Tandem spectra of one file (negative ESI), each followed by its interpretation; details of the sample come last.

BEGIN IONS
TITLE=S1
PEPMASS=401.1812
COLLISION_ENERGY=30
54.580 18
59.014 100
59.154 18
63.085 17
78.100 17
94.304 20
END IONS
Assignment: Ion formula probably C19H29O9-. Confidence 0.80. The spectrum may be mixed. Retention 656 s.
Peak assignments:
- 59.014 C2H3O2-

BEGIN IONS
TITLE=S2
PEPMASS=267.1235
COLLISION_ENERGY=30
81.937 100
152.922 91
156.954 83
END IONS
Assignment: Ion formula probably C14H19O5-. This ion alone may not settle the call. The spectrum may be mixed. Retention 656 s.

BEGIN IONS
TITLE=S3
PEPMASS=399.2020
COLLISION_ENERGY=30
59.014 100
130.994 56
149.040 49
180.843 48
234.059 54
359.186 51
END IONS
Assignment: Ion formula probably C20H31O8-. This scan alone may not settle the call. Much of the strong signal is not assigned to this ion. The spectrum may be mixed. Retention 656 s.

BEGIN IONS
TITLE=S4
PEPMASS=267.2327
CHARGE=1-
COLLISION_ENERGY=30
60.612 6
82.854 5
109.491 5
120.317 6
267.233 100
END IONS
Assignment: Ion formula probably C17H31O2-. This ion alone may not settle the call. Retention 657 s.

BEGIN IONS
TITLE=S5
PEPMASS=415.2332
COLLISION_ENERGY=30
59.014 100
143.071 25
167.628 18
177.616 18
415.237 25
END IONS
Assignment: Ion formula probably C21H35O8-. Confidence 0.62. The spectrum may be mixed. Retention 657 s.
Peak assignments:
- 415.237 C21H35O8- (precursor)
- 143.071 C7H11O3-
- 59.014 C2H3O2-

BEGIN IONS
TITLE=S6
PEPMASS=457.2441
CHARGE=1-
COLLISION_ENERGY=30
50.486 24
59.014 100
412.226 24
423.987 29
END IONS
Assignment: Ion formula probably C23H37O9-. This scan alone may not settle the call. Confidence 0.83. The spectrum may be mixed. Retention 657 s.
Peak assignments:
- 59.014 C2H3O2-

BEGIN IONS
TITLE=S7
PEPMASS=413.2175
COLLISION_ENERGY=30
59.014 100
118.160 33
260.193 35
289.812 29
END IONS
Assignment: Ion formula probably C21H33O8-. Confidence 0.62. The spectrum may be mixed. Retention 657 s.
Peak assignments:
- 59.014 C2H3O2-

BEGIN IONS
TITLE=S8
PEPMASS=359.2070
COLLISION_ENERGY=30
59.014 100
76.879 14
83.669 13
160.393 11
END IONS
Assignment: Composition C18H31O7-; not identified further. This scan alone may not settle the call. Confidence 0.96. The spectrum may be mixed. Retention 657 s.
Peak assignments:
- 59.014 C2H3O2-

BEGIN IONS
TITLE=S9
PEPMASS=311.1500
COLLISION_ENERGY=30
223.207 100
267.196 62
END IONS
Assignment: Ion formula probably C16H23O6-. This ion alone may not settle the call. The spectrum may be mixed. Retention 657 s.

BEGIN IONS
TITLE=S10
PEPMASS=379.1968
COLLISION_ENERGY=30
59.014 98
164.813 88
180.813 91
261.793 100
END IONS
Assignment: Ion formula probably C17H31O9-. Much of the strong signal is not assigned to this ion. Retention 658 s.

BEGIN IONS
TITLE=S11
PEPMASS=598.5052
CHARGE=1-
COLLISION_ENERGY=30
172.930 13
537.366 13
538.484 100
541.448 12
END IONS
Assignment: Ion formula probably C35H68NO6-. Confidence 0.72. Retention 658 s.
Peak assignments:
- 541.448 C32H61O6- (loss of C3H7N)
- 538.484 C33H64NO4- (loss of C2H4O2)

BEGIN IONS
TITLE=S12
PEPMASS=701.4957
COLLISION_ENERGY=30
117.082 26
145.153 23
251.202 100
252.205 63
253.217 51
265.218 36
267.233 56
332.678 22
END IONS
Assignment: Ion formula probably C38H71NO8P-. Retention 659 s.

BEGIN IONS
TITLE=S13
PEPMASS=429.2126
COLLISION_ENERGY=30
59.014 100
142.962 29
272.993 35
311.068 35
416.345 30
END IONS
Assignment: Ion formula probably C21H33O9-. This scan alone may not settle the call. Much of the strong signal is not assigned to this ion. The spectrum may be mixed. Retention 659 s.

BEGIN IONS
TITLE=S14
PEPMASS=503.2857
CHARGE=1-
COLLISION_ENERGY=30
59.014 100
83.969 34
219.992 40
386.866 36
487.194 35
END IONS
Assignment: Ion formula probably C25H43O10-. This ion alone may not settle the call. Much of the strong signal is not assigned to this ion. The spectrum may be mixed. Retention 659 s.

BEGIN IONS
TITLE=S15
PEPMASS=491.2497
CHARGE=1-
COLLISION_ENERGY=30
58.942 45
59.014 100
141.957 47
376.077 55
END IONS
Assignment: Ion formula probably C23H39O11-. This ion alone may not settle the call. Much of the strong signal is not assigned to this ion. Retention 659 s.

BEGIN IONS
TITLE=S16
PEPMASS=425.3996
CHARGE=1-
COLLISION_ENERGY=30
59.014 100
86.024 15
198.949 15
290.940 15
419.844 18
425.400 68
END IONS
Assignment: Ion formula probably C27H53O3-. Confidence 0.85. Retention 659 s.
Peak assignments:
- 425.400 C27H53O3- (precursor)
- 59.014 C2H3O2-

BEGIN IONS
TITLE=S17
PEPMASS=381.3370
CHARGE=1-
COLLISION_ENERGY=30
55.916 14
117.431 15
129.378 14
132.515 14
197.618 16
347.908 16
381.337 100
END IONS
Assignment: Ion formula probably C24H45O3-. This scan alone may not settle the call. The spectrum may be mixed. Retention 659 s.

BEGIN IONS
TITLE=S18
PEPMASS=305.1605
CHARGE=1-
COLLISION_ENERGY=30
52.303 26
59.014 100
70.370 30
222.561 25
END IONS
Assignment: Composition C14H25O7-; not identified further. This scan alone may not settle the call. Confidence 0.95. The spectrum may be mixed. Retention 659 s.
Peak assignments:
- 59.014 C2H3O2-

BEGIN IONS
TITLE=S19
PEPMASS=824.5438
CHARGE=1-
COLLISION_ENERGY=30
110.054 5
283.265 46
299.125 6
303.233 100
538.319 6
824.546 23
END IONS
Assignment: Ion formula probably C45H79NO10P-. Class: Glycerophospholipids. Confidence 0.83. Retention 659 s.
Peak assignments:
- 824.546 C45H79NO10P- (precursor)
- 303.233 C20H31O2-
- 283.265 C18H35O2-

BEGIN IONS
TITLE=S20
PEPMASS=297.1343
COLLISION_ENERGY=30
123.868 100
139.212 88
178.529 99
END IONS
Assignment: Ion formula probably C15H21O6-. This scan alone may not settle the call. The spectrum may be mixed. Retention 659 s.

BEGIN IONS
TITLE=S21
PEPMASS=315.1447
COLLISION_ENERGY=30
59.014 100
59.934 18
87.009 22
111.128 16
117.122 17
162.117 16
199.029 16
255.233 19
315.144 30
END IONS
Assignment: Composition C15H23O7-; not identified further. This scan alone may not settle the call. Confidence 0.93. Retention 660 s.
Peak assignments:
- 315.144 C15H23O7- (precursor)
- 87.009 C3H3O3-
- 59.014 C2H3O2-

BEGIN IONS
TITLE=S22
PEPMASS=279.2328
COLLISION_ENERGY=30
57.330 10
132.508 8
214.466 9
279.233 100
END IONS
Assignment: Ion formula probably C18H31O2-. This scan alone may not settle the call. Retention 660 s.

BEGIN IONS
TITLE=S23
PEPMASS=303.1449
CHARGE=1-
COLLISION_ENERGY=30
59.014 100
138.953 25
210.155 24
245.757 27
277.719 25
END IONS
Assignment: Composition C14H23O7-; not identified further. This scan alone may not settle the call. The spectrum may be mixed. Retention 660 s.

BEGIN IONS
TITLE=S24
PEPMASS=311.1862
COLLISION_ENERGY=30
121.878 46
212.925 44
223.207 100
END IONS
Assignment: Ion formula probably C17H27O5-. Confidence 0.74. The spectrum may be mixed. Retention 660 s.
Peak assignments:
- 223.207 C15H27O- (loss of C2O4)

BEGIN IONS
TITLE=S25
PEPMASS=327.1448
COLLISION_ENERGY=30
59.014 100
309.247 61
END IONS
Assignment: Composition C16H23O7-; not identified further. This scan alone may not settle the call. Confidence 0.91. The spectrum may be mixed. Retention 660 s.
Peak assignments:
- 59.014 C2H3O2-

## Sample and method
Organism or sample type: Caenorhabditis elegans
Mass spectrometer: Thermo Orbitrap ID-X Tribrid
Material: whole worms (day 1 adults)
Time: day 1 adult
Genotype: wild type
Method: negative mode lipidomics, C18
Medium: NGM plates with OP50, 51 mM NaCl
Run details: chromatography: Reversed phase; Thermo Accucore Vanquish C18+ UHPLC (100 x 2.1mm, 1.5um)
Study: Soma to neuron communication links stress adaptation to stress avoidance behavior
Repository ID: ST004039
